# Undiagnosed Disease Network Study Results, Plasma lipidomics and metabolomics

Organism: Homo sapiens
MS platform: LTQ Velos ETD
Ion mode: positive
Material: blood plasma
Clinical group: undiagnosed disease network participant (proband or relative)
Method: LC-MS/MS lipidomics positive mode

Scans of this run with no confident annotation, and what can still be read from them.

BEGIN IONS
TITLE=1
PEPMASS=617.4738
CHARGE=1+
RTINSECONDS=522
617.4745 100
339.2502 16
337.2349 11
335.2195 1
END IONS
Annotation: Tentative composition C36H66NaO6+. Estimated probability 0.68.
Assigned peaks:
335.2195 = C18H32NaO4+
337.2349 = C18H34NaO4+
339.2502 = C18H36NaO4+
617.4745 = C36H66NaO6+ (precursor)

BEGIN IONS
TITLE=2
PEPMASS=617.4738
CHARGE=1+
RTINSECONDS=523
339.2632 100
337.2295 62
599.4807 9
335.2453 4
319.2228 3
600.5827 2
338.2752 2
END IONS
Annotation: Tentative composition C36H66NaO6+. A better scan would help confirm this.

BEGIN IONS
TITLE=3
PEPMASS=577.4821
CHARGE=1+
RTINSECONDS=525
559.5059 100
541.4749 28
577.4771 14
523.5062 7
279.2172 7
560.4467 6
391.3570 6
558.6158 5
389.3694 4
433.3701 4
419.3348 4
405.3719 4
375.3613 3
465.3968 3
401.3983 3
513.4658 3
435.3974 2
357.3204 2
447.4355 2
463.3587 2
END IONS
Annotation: Composition C36H65O5+; not identified further. A better scan would help confirm this. Some main peaks are unassigned, so the spectrum may be mixed.

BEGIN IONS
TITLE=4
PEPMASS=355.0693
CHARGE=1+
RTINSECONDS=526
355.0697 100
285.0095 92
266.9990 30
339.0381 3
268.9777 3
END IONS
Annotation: Likely siloxane background ion. Estimated probability 0.95.

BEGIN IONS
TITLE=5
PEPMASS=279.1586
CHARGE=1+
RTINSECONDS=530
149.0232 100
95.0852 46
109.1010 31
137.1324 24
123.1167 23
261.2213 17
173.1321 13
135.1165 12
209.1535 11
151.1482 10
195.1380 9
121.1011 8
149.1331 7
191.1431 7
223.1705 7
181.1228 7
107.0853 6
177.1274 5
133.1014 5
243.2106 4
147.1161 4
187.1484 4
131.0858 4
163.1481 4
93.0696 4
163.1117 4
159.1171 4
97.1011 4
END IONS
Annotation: C16H23O4+; most likely C16H22O4 as [M+H]+. No structure assigned. Estimated probability 0.98.
Chance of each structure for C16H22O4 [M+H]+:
Dibutyl phthalate, CCCCOC(=O)c1ccccc1C(=O)OCCCC, p=0.30
Diisobutyl phthalate, CC(C)COC(=O)c1ccccc1C(=O)OCC(C)C, p=0.10
MEHP, CCCCC(CC)COC(=O)c1ccccc1C(=O)O, p=0.04
not listed, p=0.56
Assigned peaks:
95.0852 = C7H11+
107.0853 = C8H11+
109.1010 = C8H13+
121.1011 = C9H13+
123.1167 = C9H15+
131.0858 = C10H11+
133.1014 = C10H13+
135.1165 = C10H15+
137.1324 = C10H17+
147.1161 = C11H15+
149.0232 = C8H5O3+
149.1331 = C11H17+
151.1482 = C11H19+
163.1481 = C12H19+
173.1321 = C13H17+
177.1274 = C12H17O+
181.1228 = C11H17O2+
187.1484 = C14H19+
191.1431 = C13H19O+
195.1380 = C12H19O2+
209.1535 = C13H21O2+

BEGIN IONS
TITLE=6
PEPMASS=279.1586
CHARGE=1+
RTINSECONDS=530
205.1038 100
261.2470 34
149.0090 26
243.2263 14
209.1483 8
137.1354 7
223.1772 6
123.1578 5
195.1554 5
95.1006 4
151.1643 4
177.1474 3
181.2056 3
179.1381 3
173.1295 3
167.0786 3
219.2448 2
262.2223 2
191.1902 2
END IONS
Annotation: Composition C16H23O4+; not identified further. A better scan would help confirm this. Some main peaks are unassigned, so the spectrum may be mixed.

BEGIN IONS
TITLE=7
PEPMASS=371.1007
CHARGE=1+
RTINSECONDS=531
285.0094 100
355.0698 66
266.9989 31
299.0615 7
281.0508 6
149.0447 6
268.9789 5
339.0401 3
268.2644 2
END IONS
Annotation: Likely siloxane background ion. A better scan would help confirm this. Estimated probability 0.93.

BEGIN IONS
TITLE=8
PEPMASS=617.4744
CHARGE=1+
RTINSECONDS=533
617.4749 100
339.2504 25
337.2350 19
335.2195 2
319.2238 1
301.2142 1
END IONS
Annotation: Tentative composition C36H66NaO6+. Estimated probability 0.68.
Assigned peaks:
319.2238 = C18H32NaO3+
335.2195 = C18H32NaO4+
337.2350 = C18H34NaO4+
339.2504 = C18H36NaO4+
617.4749 = C36H66NaO6+ (precursor)
